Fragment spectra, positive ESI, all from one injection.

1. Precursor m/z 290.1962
70.0654 ... 184 (C4H8N+)
99.0441 ... 159 (C5H7O2+ (loss of C9H21NO3))
109.0649 ... 116 (C7H9O+ (loss of C7H19NO4))
123.0806 ... 156 (C8H11O+ (loss of C6H17NO4))
130.0501 ... 1000 (C5H8NO3+ (loss of C9H20O2))
132.0296 ... 134 (C4H6NO4+ (loss of C10H22O))
176.0555 ... 295 (C6H10NO5+ (loss of C8H18))
180.1018 ... 120
183.1020 ... 179
193.1226 ... 120 (C12H17O2+ (loss of C2H11NO3))
209.1174 ... 159 (C12H17O3+ (loss of C2H11NO2))
209.1537 ... 212 (C13H21O2+ (loss of CH7NO3))
237.1123 ... 156
290.1962 ... 130 (C14H28NO5+ (precursor))
Assignment: Best ion formula, uncertain: C14H28NO5+. A better scan would help confirm this. Retention time: 2.3 min.

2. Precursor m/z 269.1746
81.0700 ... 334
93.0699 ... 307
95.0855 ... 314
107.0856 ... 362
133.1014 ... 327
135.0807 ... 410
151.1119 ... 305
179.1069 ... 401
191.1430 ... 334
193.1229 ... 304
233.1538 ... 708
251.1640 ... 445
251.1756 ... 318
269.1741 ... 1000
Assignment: Mass differences fit H2O to 251.1640, 2 H2O to 233.1538. Low-mass fragments fit 151.1119 C10H15O+, 135.0807 C9H11O+, 133.1014 C10H13+, 107.0856 C8H11+, 95.0855 C7H11+, 93.0699 C7H9+, 81.0700 C6H9+. Formula: undetermined. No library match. Retention time: 2.4 min.

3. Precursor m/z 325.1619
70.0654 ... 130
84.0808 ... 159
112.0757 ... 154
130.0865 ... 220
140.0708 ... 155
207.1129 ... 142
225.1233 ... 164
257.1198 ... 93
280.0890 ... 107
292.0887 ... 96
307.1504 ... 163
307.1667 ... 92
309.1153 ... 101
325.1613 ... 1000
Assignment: Mass differences fit H2O to 307.1504. Low-mass fragments fit 140.0708 C7H10NO2+, 130.0865 C6H12NO2+, 112.0757 C6H10NO+, 84.0808 C5H10N+, 70.0654 C4H8N+. Formula: undetermined. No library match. Retention time: 2.4 min.

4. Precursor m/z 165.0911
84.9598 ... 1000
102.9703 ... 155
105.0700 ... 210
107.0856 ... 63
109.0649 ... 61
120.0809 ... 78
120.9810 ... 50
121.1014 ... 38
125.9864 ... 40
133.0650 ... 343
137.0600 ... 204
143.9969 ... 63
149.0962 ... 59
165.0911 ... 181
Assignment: Ion formula C10H13O2+; adduct and structure open. Some main peaks are unassigned, so the spectrum may be mixed. Retention time: 2.4 min.

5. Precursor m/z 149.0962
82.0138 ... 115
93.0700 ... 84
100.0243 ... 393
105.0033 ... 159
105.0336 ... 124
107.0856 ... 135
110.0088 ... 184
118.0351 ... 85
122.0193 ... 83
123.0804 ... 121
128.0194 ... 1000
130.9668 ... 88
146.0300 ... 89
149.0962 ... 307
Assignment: Best ion formula, uncertain: C10H13O+. Some main peaks are unassigned, so the spectrum may be mixed. Retention time: 2.4 min.

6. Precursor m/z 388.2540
87.0441 ... 39
89.0597 ... 1000 (C4H9O2+ from *CCOCCO)
90.0630 ... 47
133.0861 ... 539 (C6H13O3+ from *CCOCCOCCO)
134.0894 ... 35
177.1123 ... 122 (C8H17O4+ from *CCOCCOCCOCCO)
371.2274 ... 121 (C16H35O9+ (loss of NH3))
Assignment: [M+NH4]+ of C16H34O9, probably Octaethylene glycol, OCCOCCOCCOCCOCCOCCOCCOCCO. Likely class: Organooxygen compounds. Retention time: 2.4 min.
Candidates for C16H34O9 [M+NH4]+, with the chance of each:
Octaethylene glycol, OCCOCCOCCOCCOCCOCCOCCOCCO: 0.89
none of these: 0.11

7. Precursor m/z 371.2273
70.0655 ... 64
84.0445 ... 41
86.0965 ... 95
87.0441 ... 57 (C4H7O2+)
89.0597 ... 1000 (C4H9O2+ from *CCOCCO)
90.0630 ... 39
99.0441 ... 222 (C5H7O2+)
116.0709 ... 30
132.1022 ... 30
133.0862 ... 462 (C6H13O3+ from *CCOCCOCCO)
134.0897 ... 36
177.1123 ... 100 (C8H17O4+ from *CCOCCOCCOCCO)
Assignment: [M+H]+ of C16H34O9, probably Octaethylene glycol, OCCOCCOCCOCCOCCOCCOCCOCCO. Likely class: Organooxygen compounds. Retention time: 2.4 min.
Candidates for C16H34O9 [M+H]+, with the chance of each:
Octaethylene glycol, OCCOCCOCCOCCOCCOCCOCCOCCO: 0.88
none of these: 0.12

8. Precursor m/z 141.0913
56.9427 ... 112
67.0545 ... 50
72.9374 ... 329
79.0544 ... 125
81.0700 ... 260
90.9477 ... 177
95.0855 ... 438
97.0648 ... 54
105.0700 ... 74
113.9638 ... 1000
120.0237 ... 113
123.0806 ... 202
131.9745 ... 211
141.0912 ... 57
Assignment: Ion formula C8H13O2+; adduct and structure open. A better scan would help confirm this. Some main peaks are unassigned, so the spectrum may be mixed. Retention time: 2.4 min.

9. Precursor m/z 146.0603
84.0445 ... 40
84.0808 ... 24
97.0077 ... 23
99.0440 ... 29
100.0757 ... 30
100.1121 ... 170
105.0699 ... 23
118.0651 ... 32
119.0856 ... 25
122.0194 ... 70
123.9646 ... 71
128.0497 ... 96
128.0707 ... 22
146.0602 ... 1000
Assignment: Best ion formula, uncertain: C9H8NO+. Retention time: 2.4 min.

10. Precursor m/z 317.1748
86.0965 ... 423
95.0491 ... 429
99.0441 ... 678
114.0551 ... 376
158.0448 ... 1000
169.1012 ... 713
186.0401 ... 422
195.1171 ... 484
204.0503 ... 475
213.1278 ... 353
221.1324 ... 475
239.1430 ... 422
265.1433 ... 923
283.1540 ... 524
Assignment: Low-mass fragments fit 169.1012 C13H13+, 114.0551 C5H8NO2+, 99.0441 C5H7O2+, 95.0491 C6H7O+, 86.0965 C5H12N+. Formula: undetermined. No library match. Retention time: 2.5 min.

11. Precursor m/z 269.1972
70.0654 ... 1000 (C4H8N+ (loss of C9H17N3O2))
71.0687 ... 49
109.0649 ... 35
112.0870 ... 543 (C5H10N3+ (loss of C8H15NO2))
137.0600 ... 50 (C8H9O2+ (loss of C5H16N4))
269.1972 ... 197 (C13H25N4O2+ (precursor))
Assignment: Best ion formula, uncertain: C13H25N4O2+. Retention time: 2.5 min.

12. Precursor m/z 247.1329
83.0856 ... 866 (C6H11+ (loss of C9H8O3))
95.0492 ... 491 (C6H7O+ (loss of C9H12O2))
99.0441 ... 593 (C5H7O2+ (loss of C10H12O))
123.0806 ... 590 (C8H11O+ (loss of C7H8O2))
124.0872 ... 1000
135.0807 ... 431 (C9H11O+ (loss of C6H8O2))
153.0911 ... 924 (C9H13O2+ (loss of C6H6O))
169.0861 ... 519 (C9H13O3+ (loss of C6H6))
177.0912 ... 427 (C11H13O2+ (loss of C4H6O))
193.1227 ... 496 (C12H17O2+ (loss of C3H2O))
199.1121 ... 453 (C14H15O+ (loss of CH4O2))
211.1331 ... 973
213.1123 ... 733
247.1328 ... 583 (C15H19O3+ (precursor))
Assignment: Ion formula C15H19O3+; adduct and structure open. Retention time: 2.5 min.

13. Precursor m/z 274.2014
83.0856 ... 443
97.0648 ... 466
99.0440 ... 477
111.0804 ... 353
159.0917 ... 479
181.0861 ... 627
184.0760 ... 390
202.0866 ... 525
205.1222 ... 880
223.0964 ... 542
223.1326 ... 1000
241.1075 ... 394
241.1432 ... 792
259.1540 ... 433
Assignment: Low-mass fragments fit 159.0917 C10H11N2+, 111.0804 C7H11O+, 99.0440 C5H7O2+, 97.0648 C6H9O+, 83.0856 C6H11+. Formula: undetermined. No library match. Retention time: 2.5 min.

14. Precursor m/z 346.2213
85.0285 ... 186 (C4H5O2+)
86.0965 ... 49 (C5H12N+)
107.0492 ... 1000 (C7H7O+)
108.0526 ... 77
127.0393 ... 68 (C6H7O3+)
137.0600 ... 55 (C8H9O2+)
145.0496 ... 43 (C6H9O4+)
149.0962 ... 346 (C10H13O+ (loss of C7H19NO5))
150.0994 ... 42
173.0597 ... 46 (C11H9O2+ (loss of C6H23NO4))
186.1492 ... 84 (C10H20NO2+ (loss of C7H12O4))
187.1444 ... 57
209.1172 ... 50
265.1434 ... 38
Assignment: Best ion formula, uncertain: C17H32NO6+. A better scan would help confirm this. Retention time: 2.5 min.

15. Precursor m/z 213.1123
88.0756 ... 332
93.0698 ... 373 (C7H9+ (loss of C4H8O4))
95.0854 ... 587 (C7H11+ (loss of C4H6O4))
99.0440 ... 409 (C5H7O2+ (loss of C6H10O2))
107.0855 ... 483 (C8H11+ (loss of C3H6O4))
137.0963 ... 357 (C9H13O+ (loss of C2H4O3))
151.1118 ... 463 (C10H15O+ (loss of CH2O3))
153.0910 ... 802 (C9H13O2+ (loss of C2H4O2))
169.0858 ... 461 (C9H13O3+ (loss of C2H4O))
177.0910 ... 499 (C11H13O2+ (loss of 2 H2O))
179.1067 ... 532
196.1335 ... 1000
197.1174 ... 355
213.1123 ... 420 (C11H17O4+ (precursor))
Assignment: C11H17O4+; most likely C11H16O4 as [M+H]+. No structure assigned. Retention time: 2.5 min.

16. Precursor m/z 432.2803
87.0441 ... 58 (C4H7O2+)
89.0597 ... 1000 (C4H9O2+ from *CCOCCO)
90.0630 ... 46
133.0861 ... 704 (C6H13O3+ from *CCOCCOCCO)
134.0894 ... 49
177.1122 ... 186 (C8H17O4+ from *CCOCCOCCOCCO)
221.1382 ... 31
415.2534 ... 129 (C18H39O10+ (loss of NH3))
416.2567 ... 31
Assignment: [M+NH4]+ of C18H38O10, probably Nonaethylene glycol, OCCOCCOCCOCCOCCOCCOCCOCCOCCO. Likely class: Organooxygen compounds. Retention time: 2.5 min.
Candidates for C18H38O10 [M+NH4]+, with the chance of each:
Nonaethylene glycol, OCCOCCOCCOCCOCCOCCOCCOCCOCCO: 0.88
none of these: 0.12

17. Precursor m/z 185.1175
71.0494 ... 312 (C4H7O+ (loss of C6H10O2))
81.0700 ... 437 (C6H9+ (loss of C4H8O3))
84.9597 ... 433
95.0855 ... 187 (C7H11+ (loss of C3H6O3))
107.0856 ... 201 (C8H11+ (loss of C2H6O3))
109.0649 ... 249 (C7H9O+ (loss of C3H8O2))
117.9798 ... 155
121.1013 ... 1000 (C9H13+ (loss of CH2O2 + H2O))
123.0805 ... 191 (C8H11O+ (loss of C2H6O2))
123.1169 ... 315 (C9H15+ (loss of CH2O3))
125.0598 ... 175 (C7H9O2+ (loss of C3H8O))
139.1120 ... 411 (C9H15O+ (loss of CH2O2))
167.1067 ... 260 (C10H15O2+ (loss of H2O))
185.1175 ... 196 (C10H17O3+ (precursor))
Assignment: C10H17O3+; most likely C10H16O3 as [M+H]+. No structure assigned. Retention time: 2.5 min.

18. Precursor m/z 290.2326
98.0601 ... 261
99.0440 ... 459 (C5H7O2+ (loss of C10H25NO2))
111.0805 ... 217 (C7H11O+ (loss of C8H21NO3))
127.0755 ... 708 (C7H11O2+ (loss of C8H21NO2))
133.1014 ... 241 (C10H13+ (loss of C5H19NO4))
151.1118 ... 240 (C10H15O+ (loss of C5H17NO3))
153.0911 ... 369 (C9H13O2+ (loss of C6H19NO2))
169.0859 ... 376
191.1434 ... 267 (C13H19O+ (loss of C2H13NO3))
195.1017 ... 287
209.1538 ... 1000 (C13H21O2+ (loss of C2H11NO2))
227.1640 ... 242 (C13H23O3+ (loss of C2H9NO))
237.1120 ... 574
255.1226 ... 475
Assignment: Best ion formula, uncertain: C15H32NO4+. Retention time: 2.5 min.

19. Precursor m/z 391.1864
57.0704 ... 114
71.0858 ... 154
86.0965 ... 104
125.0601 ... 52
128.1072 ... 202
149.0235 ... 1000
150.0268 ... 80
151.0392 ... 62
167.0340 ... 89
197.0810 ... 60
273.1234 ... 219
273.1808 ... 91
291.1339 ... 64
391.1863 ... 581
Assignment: Ranked ion formulas (unconfirmed): C20H27N2O6+ (97% of fragment height). Under C20H27N2O6+: fragment formulas: 291.1339 C15H19N2O4+, 273.1234 C15H17N2O3+, 197.0810 C10H13O4+, 167.0340 C8H7O4+, 151.0392 C8H7O3+, 149.0235 C8H5O3+, 128.1072 C7H14NO+, 125.0601 C7H9O2+, 86.0965 C5H12N+, 71.0858 C5H11+, 57.0704 C4H9+. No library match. Retention time: 2.6 min.

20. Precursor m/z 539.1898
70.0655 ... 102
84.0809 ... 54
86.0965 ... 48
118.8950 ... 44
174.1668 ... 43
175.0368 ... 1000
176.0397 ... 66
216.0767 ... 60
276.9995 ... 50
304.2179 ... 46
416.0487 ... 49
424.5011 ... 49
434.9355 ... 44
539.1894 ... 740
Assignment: Low-mass fragments fit 84.0809 C5H10N+, 70.0655 C4H8N+. Formula: undetermined. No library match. Retention time: 2.6 min.

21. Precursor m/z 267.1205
83.0857 ... 106 (C6H11+ (loss of C6H9NaO5))
111.0806 ... 76 (C7H11O+ (loss of C5H9NaO4))
121.1014 ... 100 (C9H13+ (loss of C3H7NaO5))
149.0963 ... 69 (C10H13O+ (loss of C2H7NaO4))
157.0860 ... 96 (C8H13O3+ (loss of C4H7NaO2))
167.1068 ... 144 (C10H15O2+ (loss of C2H5NaO3))
175.0966 ... 153 (C8H15O4+ (loss of C4H5NaO))
185.1176 ... 101 (C10H17O3+ (loss of C2H3NaO2))
195.1019 ... 63 (C11H15O3+ (loss of CH5NaO2))
213.1124 ... 264 (C11H17O4+ (loss of CH3NaO))
231.1228 ... 261 (C11H19O5+ (loss of CHNa))
248.1644 ... 73
249.1480 ... 60
267.1204 ... 1000 (C12H20NaO5+ (precursor))
Assignment: C12H20NaO5+; most likely C12H20O5 as [M+Na]+. No structure assigned. Retention time: 2.6 min.

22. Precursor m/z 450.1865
86.0965 ... 163 (C5H12N+)
104.1070 ... 1000 (C5H14NO+)
105.1104 ... 50
146.9820 ... 99 (C2H5NaO4P+)
267.1201 ... 64 (C12H20NaO5+ (loss of C5H14NO4P))
391.1130 ... 259 (C14H25NaO9P+ (loss of C3H9N))
392.1156 ... 49
450.1859 ... 49 (C17H34NNaO9P+ (precursor))
Assignment: A weak lead: LPC 9:1;O2, C17H34NO9P, [M+Na]+. Retention time: 2.6 min.

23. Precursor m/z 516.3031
69.0339 ... 99 (C4H5O+)
70.0655 ... 164
83.0494 ... 97 (C5H7O+)
84.0810 ... 92
86.0966 ... 152
87.0442 ... 436 (C4H7O2+)
89.0597 ... 1000 (C4H9O2+)
91.8881 ... 84
99.0441 ... 298 (C5H7O2+)
111.0440 ... 213 (C6H7O2+)
133.0862 ... 460 (C6H13O3+)
155.0709 ... 123 (C8H11O3+)
267.1573 ... 155
271.1161 ... 88
Assignment: Best ion formula, uncertain: C22H46NO12+. Retention time: 2.6 min.
Candidates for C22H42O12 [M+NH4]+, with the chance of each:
OCCOCCOCCOCCOC1COC2C(OCCOCCOCCOCCO)COC12: 0.46
O=C(CCCCC(=O)OCCOCCOCCOCCO)OCCOCCOCCOCCO: 0.05
none of these: 0.49

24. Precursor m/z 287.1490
99.0440 ... 50 (C5H7O2+ (loss of C9H16O4))
107.0492 ... 367 (C7H7O+ (loss of C7H16O5))
135.0806 ... 168 (C9H11O+ (loss of C5H12O5))
163.0753 ... 477
164.0788 ... 61
167.0703 ... 1000 (C9H11O3+ (loss of C5H12O3))
168.0735 ... 100
193.0863 ... 59 (C11H13O3+ (loss of C3H10O3))
195.1019 ... 358 (C11H15O3+ (loss of C3H8O3))
196.1054 ... 43
207.1381 ... 45 (C13H19O2+ (loss of CH4O4))
211.0967 ... 74 (C11H15O4+ (loss of C3H8O2))
213.1123 ... 355 (C11H17O4+ (loss of C3H6O2))
214.1157 ... 39
Assignment: C14H23O6+; most likely C14H22O6 as [M+H]+. No structure assigned. Retention time: 2.6 min.
Candidates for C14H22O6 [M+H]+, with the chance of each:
COc1cc(CCCO)cc(OC)c1OC(CO)CO: 0.14
none of these: 0.86

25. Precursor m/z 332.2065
86.0965 ... 545 (C5H12N+)
99.0441 ... 308 (C5H7O2+)
123.0443 ... 198 (C7H7O2+)
137.0599 ... 192 (C8H9O2+ (loss of C8H21NO4))
149.0598 ... 507 (C9H9O2+ (loss of C7H21NO4))
163.0753 ... 288 (C10H11O2+ (loss of C6H19NO4))
167.0703 ... 787 (C9H11O3+ (loss of C7H19NO3))
173.1285 ... 1000
193.0844 ... 228
195.1021 ... 439
201.1239 ... 204
213.1123 ... 737 (C11H17O4+ (loss of C5H13NO2))
279.1018 ... 235
297.1121 ... 208
Assignment: Best ion formula, uncertain: C16H30NO6+. This ion alone may not settle the call. Retention time: 2.6 min.

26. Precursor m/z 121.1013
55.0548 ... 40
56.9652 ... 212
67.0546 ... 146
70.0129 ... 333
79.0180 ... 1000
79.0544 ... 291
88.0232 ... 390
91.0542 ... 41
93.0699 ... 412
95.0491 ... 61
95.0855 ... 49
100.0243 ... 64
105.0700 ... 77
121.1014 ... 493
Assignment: Ion formula C9H13+; adduct and structure open. A better scan would help confirm this. Some main peaks are unassigned, so the spectrum may be mixed. Retention time: 2.6 min.

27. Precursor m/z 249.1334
55.0547 ... 209 (C4H7+ (loss of C7H14O6))
69.0702 ... 146 (C5H9+ (loss of C6H12O6))
83.0856 ... 1000 (C6H11+ (loss of C5H10O6))
95.0855 ... 169 (C7H11+ (loss of C4H10O6))
107.0856 ... 150 (C8H11+ (loss of C3H10O6))
111.0805 ... 576 (C7H11O+ (loss of C4H10O5))
121.1013 ... 279 (C9H13+ (loss of C2H8O6))
135.1170 ... 345 (C10H15+ (loss of CH6O6))
149.0962 ... 198 (C10H13O+ (loss of CH8O5))
157.0859 ... 459 (C8H13O3+ (loss of C3H8O3))
167.1067 ... 268 (C10H15O2+ (loss of CH6O4))
175.0967 ... 829 (C8H15O4+ (loss of C3H6O2))
213.1123 ... 895 (C11H17O4+ (loss of 2 H2O))
231.1227 ... 459 (C11H19O5+ (loss of H2O))
Assignment: A weak lead: MG 8:1;O2, C11H20O6, [M+H]+. Retention time: 2.6 min.

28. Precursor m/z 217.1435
55.0547 ... 604 (C4H7+ (loss of C7H14O4))
57.0339 ... 259 (C3H5O+ (loss of C8H16O3))
79.0544 ... 394 (C6H7+ (loss of C5H14O4))
81.0700 ... 223 (C6H9+ (loss of C5H12O4))
83.0856 ... 446 (C6H11+ (loss of C5H10O4))
97.1012 ... 1000 (C7H13+ (loss of C4H8O4))
107.0855 ... 480 (C8H11+ (loss of C3H10O4))
123.0805 ... 259 (C8H11O+ (loss of C3H10O3))
125.0963 ... 594 (C8H13O+ (loss of C3H8O3))
137.0963 ... 367 (C9H13O+ (loss of C2H8O3))
151.0754 ... 661 (C9H11O2+ (loss of C2H10O2))
165.0911 ... 240 (C10H13O2+ (loss of CH8O2))
183.1018 ... 288 (C10H15O3+ (loss of CH6O))
217.1434 ... 841 (C11H21O4+ (precursor))
Assignment: A weak lead: MG 8:1, C11H20O4, [M+H]+. Retention time: 2.6 min.

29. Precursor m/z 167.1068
79.0544 ... 104 (C6H7+ (loss of C4H8O2))
81.0700 ... 162 (C6H9+ (loss of C4H6O2))
84.9598 ... 1000
93.0699 ... 132 (C7H9+ (loss of C3H6O2))
102.9703 ... 129
107.0856 ... 707 (C8H11+ (loss of C2H4O2))
109.0649 ... 423 (C7H9O+ (loss of C3H6O))
121.1013 ... 225 (C9H13+ (loss of CH2O2))
123.0806 ... 66 (C8H11O+ (loss of C2H4O))
131.0857 ... 72 (C10H11+ (loss of 2 H2O))
141.0548 ... 106
149.0962 ... 817 (C10H13O+ (loss of H2O))
150.0996 ... 106
167.1067 ... 587 (C10H15O2+ (precursor))
Assignment: Ion formula C10H15O2+; adduct and structure open. Retention time: 2.6 min.
